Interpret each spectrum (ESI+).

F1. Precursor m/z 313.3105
strong (>30%): 57.0709 [C4H9+] 67.0552 [C5H7+] 69.0710 [C5H9+] 71.0865 [C5H11+] 81.0707 [C6H9+] 85.1020 [C6H13+] 95.0863 [C7H11+] 109.1018 [C8H13+] 169.1591 [C11H21O+] 295.3000 [C20H39O+ (H2O lost)]
medium (5-30%): 55.0552 [C4H7+] 83.0865 [C6H11+] 97.1020 [C7H13+] 123.1177 [C9H15+] 137.1327 [C10H17+] 151.1490 [C11H19+] 277.2894 [C20H37+ (2 H2O lost)]
weak (<5%): 111.1174 [C8H15+]
What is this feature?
Ion C20H41O2+, likely [M+H]+ of C20H40O2; structure open. Elutes at 372 s.
Ranked candidates for C20H40O2 [M+H]+: eicosanoate, CCCCCCCCCCCCCCCCCCCC(=O)O, p=11%; [3-methyl-3-(4,8,12-trimethyltridecyl)oxiran-2-yl]methanol, CC(C)CCCC(C)CCCC(C)CCCC1(C)OC1CO, p=6%; 3,7,11,15-tetramethylhexadec-2-ene-1,2-diol, CC(CCCC(C)CCCC(C)CCCC(C)C)=C(O)CO, p=4%; 1-hydroxyicosan-3-one, CCCCCCCCCCCCCCCCCC(=O)CCO, p=3%; other, p=76%

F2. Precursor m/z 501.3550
strong (>30%): 501.3546 [precursor]
medium (5-30%): 81.0703 [C6H9+] 95.0860 [C7H11+] 107.0858 [C8H11+] 109.1011 [C8H13+] 119.0855 [C9H11+] 133.1007 135.1163 159.1165 [C12H15+] 171.1169 [C13H15+] 191.1794 [C14H23+] 199.1108 [C12H16NaO+] 405.3142 423.3257 [C27H44NaO2+ (C2H6O3 lost)] 483.3448
weak (<5%): 121.1008 145.1008 441.3323
What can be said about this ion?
Ion C29H50NaO5+, likely [M+Na]+ of C29H50O5; structure open. This ion alone may not settle the call. Elutes at 366 s.

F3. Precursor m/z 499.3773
strong (>30%): 499.3803 [precursor]
medium (5-30%): 81.0706 [C6H9+] 95.0862 [C7H11+] 105.0705 [C8H9+] 107.0860 [C8H11+] 109.1017 [C8H13+] 119.0860 [C9H11+] 121.1016 123.1171 [C9H15+] 133.1014 135.1171 [C10H15+] 147.1170 [C11H15+] 161.1328 [C12H17+] 189.1640 [C14H21+] 277.1797 421.3473 [C30H45O+ (C2H6O3 lost)] 439.3640 481.3735
What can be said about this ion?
The ion is C32H51O4+. Likely class: Prenol lipids. Elutes at 356 s.

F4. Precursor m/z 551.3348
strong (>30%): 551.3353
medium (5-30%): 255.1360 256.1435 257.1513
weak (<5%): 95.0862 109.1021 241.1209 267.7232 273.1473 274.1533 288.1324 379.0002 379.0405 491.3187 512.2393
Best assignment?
Best ion formula, uncertain: C32H48NaO6+. Elutes at 317 s.

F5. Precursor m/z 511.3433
strong (>30%): 415.2854 [C26H39O4+ (C6H8O lost)] 511.3410 [precursor]
medium (5-30%): 69.0708 [C5H9+] 81.0707 [C6H9+] 95.0862 [C7H11+] 119.0859 [C9H11+] 121.1015 133.1017 135.1171 [C10H15+] 175.1487 [C13H19+] 189.1648 [C14H21+] 215.1427 233.1542 [C15H21O2+] 355.2632 441.2646 [C27H37O5+ (C5H10 lost)] 451.3194 483.3456 493.3312
Best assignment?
Ion C32H47O5+, likely [M+H]+ of C32H46O5; structure open. This scan alone may not settle the call. Elutes at 383 s.

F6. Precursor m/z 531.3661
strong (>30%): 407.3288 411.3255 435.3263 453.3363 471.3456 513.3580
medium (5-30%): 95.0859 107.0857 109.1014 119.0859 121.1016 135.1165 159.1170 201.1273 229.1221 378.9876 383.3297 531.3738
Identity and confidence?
Precursor loses H2O to 513.3580, C2H4O2 to 471.3456. By mass alone: 159.1170 C12H15+, 119.0859 C9H11+, 109.1014 C8H13+, 107.0857 C8H11+, 95.0859 C7H11+. No confident formula. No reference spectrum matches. Elutes at 367 s.

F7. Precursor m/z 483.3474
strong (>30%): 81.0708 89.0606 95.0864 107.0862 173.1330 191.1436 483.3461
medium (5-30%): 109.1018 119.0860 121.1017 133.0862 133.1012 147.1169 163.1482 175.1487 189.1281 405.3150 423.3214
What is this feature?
By mass alone: 173.1330 C13H17+, 119.0860 C9H11+, 109.1018 C8H13+, 107.0862 C8H11+, 95.0864 C7H11+, 89.0606 C4H9O2+. Often a marker: 89.0606 (polyethylene glycol unit); isomers are possible. No confident formula. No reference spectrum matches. Elutes at 349 s.

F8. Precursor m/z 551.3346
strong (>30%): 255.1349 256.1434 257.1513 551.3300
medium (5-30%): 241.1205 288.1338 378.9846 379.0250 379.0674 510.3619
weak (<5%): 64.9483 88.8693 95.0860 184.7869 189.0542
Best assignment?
No confident formula. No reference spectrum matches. Elutes at 384 s.

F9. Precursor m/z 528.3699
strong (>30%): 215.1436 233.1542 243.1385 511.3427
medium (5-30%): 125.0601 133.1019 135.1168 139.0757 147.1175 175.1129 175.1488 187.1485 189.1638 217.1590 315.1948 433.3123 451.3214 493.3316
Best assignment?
By mass alone: 147.1175 C11H15+, 125.0601 C7H9O2+. Formula candidates: C32H50NO5+, score 0.44. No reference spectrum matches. Elutes at 352 s.

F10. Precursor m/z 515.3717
strong (>30%): 437.3439 [C30H45O2+ (C2H6O3 lost)] 515.3768 [precursor]
medium (5-30%): 95.0860 [C7H11+] 107.0857 [C8H11+] 109.1018 [C8H13+] 119.0855 [C9H11+] 121.1013 133.1010 135.1170 [C10H15+] 147.1165 [C11H15+] 159.1172 [C12H15+] 187.1482 [C14H19+] 189.1636 419.3296 427.3213 [C28H43O3+ (C4H8O2 lost)] 455.3539 [C30H47O3+ (C2H4O2 lost)] 469.3663 497.3651 [C32H49O4+ (H2O lost)]
Identity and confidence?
Ion C32H51O5+, likely [M+H]+ of C32H50O5; structure open. Elutes at 365 s.

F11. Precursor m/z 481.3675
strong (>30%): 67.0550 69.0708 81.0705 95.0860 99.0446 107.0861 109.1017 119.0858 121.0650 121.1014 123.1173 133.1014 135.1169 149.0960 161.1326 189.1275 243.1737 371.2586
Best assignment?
By mass alone: 135.1169 C10H15+, 123.1173 C9H15+, 121.0650 C8H9O+, 119.0858 C9H11+, 109.1017 C8H13+, 107.0861 C8H11+, 99.0446 C5H7O2+, 95.0860 C7H11+, 81.0705 C6H9+, 67.0550 C5H7+. No confident formula. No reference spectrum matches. Elutes at 335 s.

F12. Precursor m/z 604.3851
strong (>30%): 87.0450 [C4H7O2+] 177.1279 [C12H17O+ (piece *Cc1cc(C)c(O)c(C(C)(C)C)c1)] 207.1020 [C12H15O3+] 263.1647 [C16H23O3+ (piece *CCOC(=O)CCc1cc(C)c(O)c(C(C)(C)C)c1)]
medium (5-30%): 121.0654 [C8H9O+] 163.0757 [C10H11O2+] 219.1384 [C14H19O2+ (piece *C(=O)CCc1cc(C)c(O)c(C(C)(C)C)c1)] 475.2343 [C26H35O8+] 604.3887 [precursor]
weak (<5%): 531.2966
Which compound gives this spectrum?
Likely Cc1cc(CCC(=O)OCCOCCOCCOC(=O)CCc2cc(C)c(O)c(C(C)(C)C)c2)cc(C(C)(C)C)c1O (C34H50O8, [M+NH4]+). Elutes at 318 s.
Ranked candidates for C34H50O8 [M+NH4]+: Cc1cc(CCC(=O)OCCOCCOCCOC(=O)CCc2cc(C)c(O)c(C(C)(C)C)c2)cc(C(C)(C)C)c1O, p=84%; other, p=16%

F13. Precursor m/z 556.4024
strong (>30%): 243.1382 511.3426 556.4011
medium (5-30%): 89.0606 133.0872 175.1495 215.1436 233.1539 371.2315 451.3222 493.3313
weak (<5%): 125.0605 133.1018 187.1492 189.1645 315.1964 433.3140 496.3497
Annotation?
By mass alone: 125.0605 C7H9O2+, 89.0606 C4H9O2+. Often a marker: 89.0606 (polyethylene glycol unit); isomers are possible. No confident formula. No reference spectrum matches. Elutes at 353 s.

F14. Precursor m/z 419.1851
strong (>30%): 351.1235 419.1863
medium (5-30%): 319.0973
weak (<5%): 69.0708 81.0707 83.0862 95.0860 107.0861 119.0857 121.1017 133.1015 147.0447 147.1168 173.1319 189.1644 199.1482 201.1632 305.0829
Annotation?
Precursor loses C5H8 to 351.1235. Formula candidates: C26H27O5+, score 0.74. Under C26H27O5+: peaks explained: 351.1235 C21H19O5+, 319.0973 C20H15O4+, 305.0829 C19H13O4+, 199.1482 C15H19+, 189.1644 C14H21+, 147.1168 C11H15+, 147.0447 C9H7O2+, 119.0857 C9H11+, 107.0861 C8H11+, 95.0860 C7H11+, 83.0862 C6H11+, 81.0707 C6H9+, 69.0708 C5H9+. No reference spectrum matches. Elutes at 331 s.

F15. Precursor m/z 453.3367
strong (>30%): 233.1540 [C15H21O2+] 453.3383 [precursor]
medium (5-30%): 95.0863 [C7H11+] 107.0864 [C8H11+] 109.1018 [C8H13+] 119.0861 [C9H11+] 121.0653 [C8H9O+] 121.1021 123.1175 [C9H15+] 133.1019 187.1491 [C14H19+] 203.1796 [C15H23+] 205.1595 [C14H21O+] 229.1595 [C16H21O+] 378.9771 379.0172 407.3329 [C29H43O+ (CH2O2 lost)] 435.3285 [C30H43O2+ (H2O lost)]
What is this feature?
The ion is C30H45O3+. This scan alone may not settle the call. Elutes at 344 s.

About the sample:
Source: Ficus racemosa
Mass spectrometer: Q Exactive
Extract: ethyl acetate (100%)
Material: leaves
Method: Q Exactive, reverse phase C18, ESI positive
Study: sdiv ecometabolomics toydataset
Accession: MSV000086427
